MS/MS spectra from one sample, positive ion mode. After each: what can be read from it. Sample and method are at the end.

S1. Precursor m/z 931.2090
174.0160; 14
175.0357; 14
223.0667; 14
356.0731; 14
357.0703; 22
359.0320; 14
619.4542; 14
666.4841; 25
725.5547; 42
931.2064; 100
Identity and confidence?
Reads as siloxane background ion. This scan alone may not settle the call. RT 539 s.

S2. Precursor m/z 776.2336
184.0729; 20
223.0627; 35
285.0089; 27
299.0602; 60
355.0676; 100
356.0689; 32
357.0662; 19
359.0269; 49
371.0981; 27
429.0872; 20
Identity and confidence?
Reads as siloxane background ion. RT 540 s.

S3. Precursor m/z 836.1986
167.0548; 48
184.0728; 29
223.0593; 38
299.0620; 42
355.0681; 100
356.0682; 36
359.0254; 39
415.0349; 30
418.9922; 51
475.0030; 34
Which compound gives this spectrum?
Reads as siloxane background ion. RT 542 s.

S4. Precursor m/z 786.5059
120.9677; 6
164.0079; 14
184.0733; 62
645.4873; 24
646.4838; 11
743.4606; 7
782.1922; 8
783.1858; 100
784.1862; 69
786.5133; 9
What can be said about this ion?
Best ion formula, uncertain: C43H74NNaO8P+. RT 542 s.

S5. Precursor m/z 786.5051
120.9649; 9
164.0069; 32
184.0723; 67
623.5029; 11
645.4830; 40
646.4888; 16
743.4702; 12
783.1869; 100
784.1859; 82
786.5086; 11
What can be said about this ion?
Best ion formula, uncertain: C43H74NNaO8P+. RT 543 s.

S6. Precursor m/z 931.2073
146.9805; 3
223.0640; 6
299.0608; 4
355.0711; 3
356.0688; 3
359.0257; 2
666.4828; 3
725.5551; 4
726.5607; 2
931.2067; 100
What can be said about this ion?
Reads as siloxane background ion. This scan alone may not settle the call. RT 544 s.

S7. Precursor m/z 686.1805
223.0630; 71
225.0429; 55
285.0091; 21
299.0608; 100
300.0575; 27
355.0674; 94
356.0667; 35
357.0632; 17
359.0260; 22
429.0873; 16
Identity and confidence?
Reads as siloxane background ion. RT 550 s.

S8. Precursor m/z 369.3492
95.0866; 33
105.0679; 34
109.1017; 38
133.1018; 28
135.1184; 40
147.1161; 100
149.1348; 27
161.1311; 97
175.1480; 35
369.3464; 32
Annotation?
Ion formula C27H45+; adduct and structure open. This scan alone may not settle the call. RT 554 s.

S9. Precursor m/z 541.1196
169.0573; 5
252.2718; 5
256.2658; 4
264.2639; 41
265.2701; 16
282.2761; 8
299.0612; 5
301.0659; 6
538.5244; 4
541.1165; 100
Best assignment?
Reads as siloxane background ion. This scan alone may not settle the call. RT 563 s.

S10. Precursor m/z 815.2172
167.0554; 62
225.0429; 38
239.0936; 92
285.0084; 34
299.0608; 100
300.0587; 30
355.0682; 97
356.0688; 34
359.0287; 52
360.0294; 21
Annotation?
Reads as siloxane background ion. RT 564 s.

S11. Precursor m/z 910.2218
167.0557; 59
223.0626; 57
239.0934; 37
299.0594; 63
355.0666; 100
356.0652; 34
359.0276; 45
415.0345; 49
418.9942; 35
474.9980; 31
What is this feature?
Reads as siloxane background ion. RT 565 s.

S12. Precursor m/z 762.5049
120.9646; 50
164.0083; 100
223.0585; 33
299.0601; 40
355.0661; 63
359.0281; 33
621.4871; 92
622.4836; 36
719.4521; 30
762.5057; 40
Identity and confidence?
Best ion formula, uncertain: C41H74NNaO8P+. This ion alone may not settle the call. RT 571 s.
Annotated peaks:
164.0083 C2H8NNaO4P+
719.4521 C38H67NNaO8P+•
762.5057 precursor

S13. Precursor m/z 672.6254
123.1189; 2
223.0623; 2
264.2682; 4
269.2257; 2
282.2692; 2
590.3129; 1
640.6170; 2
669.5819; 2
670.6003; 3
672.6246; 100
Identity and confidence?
Ion formula C42H83NNaO3+; adduct and structure open. This ion alone may not settle the call. RT 572 s.

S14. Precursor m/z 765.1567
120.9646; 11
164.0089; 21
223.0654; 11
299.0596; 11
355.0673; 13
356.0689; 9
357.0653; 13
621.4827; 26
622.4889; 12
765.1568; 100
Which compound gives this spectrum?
Reads as siloxane background ion. This scan alone may not settle the call. RT 573 s.

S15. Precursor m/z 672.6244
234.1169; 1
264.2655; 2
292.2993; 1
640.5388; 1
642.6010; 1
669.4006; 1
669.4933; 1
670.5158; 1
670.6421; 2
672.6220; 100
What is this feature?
Ion formula C42H83NNaO3+; adduct and structure open. This ion alone may not settle the call. RT 574 s.

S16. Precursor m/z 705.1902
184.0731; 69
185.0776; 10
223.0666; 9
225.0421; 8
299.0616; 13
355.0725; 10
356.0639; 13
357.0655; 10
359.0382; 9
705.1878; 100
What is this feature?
Reads as siloxane background ion. This scan alone may not settle the call. RT 574 s.

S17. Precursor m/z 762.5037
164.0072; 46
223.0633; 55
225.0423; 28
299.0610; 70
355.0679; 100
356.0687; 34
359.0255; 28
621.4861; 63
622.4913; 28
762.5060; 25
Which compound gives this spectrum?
Best ion formula, uncertain: C43H73NO8P+. RT 575 s.

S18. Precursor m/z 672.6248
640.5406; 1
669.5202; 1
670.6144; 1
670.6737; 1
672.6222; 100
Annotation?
Reads as inorganic or metal-containing ion. This scan alone may not settle the call. RT 576 s.

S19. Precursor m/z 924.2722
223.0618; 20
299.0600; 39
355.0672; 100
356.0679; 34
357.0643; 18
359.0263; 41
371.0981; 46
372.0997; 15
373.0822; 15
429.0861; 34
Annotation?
Reads as siloxane background ion. RT 586 s.

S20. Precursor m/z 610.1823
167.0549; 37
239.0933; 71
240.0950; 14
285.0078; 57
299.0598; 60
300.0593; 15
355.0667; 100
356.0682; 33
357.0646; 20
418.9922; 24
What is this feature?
Reads as siloxane background ion. RT 589 s.

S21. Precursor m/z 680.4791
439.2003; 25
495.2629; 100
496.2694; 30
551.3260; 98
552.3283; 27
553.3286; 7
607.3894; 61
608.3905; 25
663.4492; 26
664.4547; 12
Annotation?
Likely Tris(2,4-di-tert-butylphenyl)phosphate, CC(C)(C)c1ccc(OP(=O)(Oc2ccc(C(C)(C)C)cc2C(C)(C)C)Oc2ccc(C(C)(C)C)cc2C(C)(C)C)c(C(C)(C)C)c1 (C42H63O4P, [M+NH4]+). Likely class: Organic phosphoric acids and derivatives. RT 594 s.
Chance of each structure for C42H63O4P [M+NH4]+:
Tris(2,4-di-tert-butylphenyl)phosphate, CC(C)(C)c1ccc(OP(=O)(Oc2ccc(C(C)(C)C)cc2C(C)(C)C)Oc2ccc(C(C)(C)C)cc2C(C)(C)C)c(C(C)(C)C)c1 80%
not listed 20%
Annotated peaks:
439.2003 C26H32O4P+
495.2629 C30H40O4P+ (loss of C12H27N)
496.2694 C30H41O4P+•
551.3260 C34H48O4P+ (loss of C8H19N)
607.3894 C38H56O4P+ (loss of C4H11N)
663.4492 C42H64O4P+ (loss of NH3)

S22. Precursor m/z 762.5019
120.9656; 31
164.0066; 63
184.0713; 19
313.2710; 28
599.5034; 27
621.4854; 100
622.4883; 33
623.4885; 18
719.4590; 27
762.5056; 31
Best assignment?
Ion formula C41H74NNaO8P+; adduct and structure open. This ion alone may not settle the call. RT 598 s.

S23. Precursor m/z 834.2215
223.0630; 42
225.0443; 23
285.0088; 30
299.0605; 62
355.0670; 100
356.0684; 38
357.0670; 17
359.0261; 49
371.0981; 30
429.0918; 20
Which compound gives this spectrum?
Reads as siloxane background ion. RT 603 s.

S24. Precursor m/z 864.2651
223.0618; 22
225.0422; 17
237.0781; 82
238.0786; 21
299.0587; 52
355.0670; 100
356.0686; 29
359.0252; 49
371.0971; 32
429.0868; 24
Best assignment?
Reads as siloxane background ion. RT 606 s.

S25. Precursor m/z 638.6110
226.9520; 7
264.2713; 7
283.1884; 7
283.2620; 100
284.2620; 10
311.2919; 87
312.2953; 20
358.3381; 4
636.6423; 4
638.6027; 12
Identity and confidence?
Best ion formula, uncertain: C40H80NO4+. RT 611 s.
Annotated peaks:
283.1884 C16H27O4+
283.2620 C18H35O2+
311.2919 C20H39O2+
638.6027 precursor

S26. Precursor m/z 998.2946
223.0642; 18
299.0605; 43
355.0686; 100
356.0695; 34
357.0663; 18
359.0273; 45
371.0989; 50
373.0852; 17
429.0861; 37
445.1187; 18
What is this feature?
Reads as siloxane background ion. RT 618 s.

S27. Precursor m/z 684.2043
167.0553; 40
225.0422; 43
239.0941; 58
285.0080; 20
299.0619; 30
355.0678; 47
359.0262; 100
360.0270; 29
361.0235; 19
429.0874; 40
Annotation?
Reads as siloxane background ion. RT 621 s.

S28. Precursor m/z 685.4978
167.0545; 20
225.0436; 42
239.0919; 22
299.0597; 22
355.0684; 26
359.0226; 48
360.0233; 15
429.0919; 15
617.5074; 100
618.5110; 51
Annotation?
Reads as inorganic or metal-containing ion. This scan alone may not settle the call. RT 629 s.

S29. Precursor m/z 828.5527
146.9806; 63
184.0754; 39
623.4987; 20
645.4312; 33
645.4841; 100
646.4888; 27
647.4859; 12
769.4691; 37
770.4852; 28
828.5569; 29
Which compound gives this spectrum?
Best ion formula, uncertain: C46H80NNaO8P+. Likely class: Glycerophospholipids. This scan alone may not settle the call. RT 633 s.
Annotated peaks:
146.9806 C2H5NaO4P+
770.4852 C43H72NaO8P+•
828.5569 precursor

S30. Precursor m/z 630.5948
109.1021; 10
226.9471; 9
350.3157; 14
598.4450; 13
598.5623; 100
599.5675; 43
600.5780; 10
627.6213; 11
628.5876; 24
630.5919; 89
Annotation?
Reads as inorganic or metal-containing ion. This scan alone may not settle the call. RT 634 s.

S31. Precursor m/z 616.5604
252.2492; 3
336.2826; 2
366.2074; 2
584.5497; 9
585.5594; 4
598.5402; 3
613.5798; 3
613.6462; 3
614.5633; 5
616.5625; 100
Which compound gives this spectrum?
Best ion formula, uncertain: C40H74NO3+. This scan alone may not settle the call. RT 638 s.

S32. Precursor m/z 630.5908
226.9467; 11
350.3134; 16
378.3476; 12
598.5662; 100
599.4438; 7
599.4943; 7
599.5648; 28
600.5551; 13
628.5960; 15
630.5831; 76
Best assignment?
Reads as inorganic or metal-containing ion. RT 641 s.

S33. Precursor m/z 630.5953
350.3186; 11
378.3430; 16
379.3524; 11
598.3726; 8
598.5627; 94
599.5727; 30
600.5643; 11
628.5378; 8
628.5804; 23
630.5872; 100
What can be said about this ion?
Reads as inorganic or metal-containing ion. RT 646 s.

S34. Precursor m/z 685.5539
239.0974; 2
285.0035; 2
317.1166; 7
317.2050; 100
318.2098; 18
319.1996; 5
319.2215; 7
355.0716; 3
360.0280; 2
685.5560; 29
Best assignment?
Best ion formula, uncertain: C45H74NaO3+. This scan alone may not settle the call. Much of the strong signal is not assigned to this ion. RT 650 s.

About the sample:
Source given for the study: animalia
MS platform: maXis
Preparation in this study: Bile extracts, positive mode LC-MS/MS on a Bruker maXis instrument.
Material: bile
Method: positive mode LC-MS/MS, maXis
Data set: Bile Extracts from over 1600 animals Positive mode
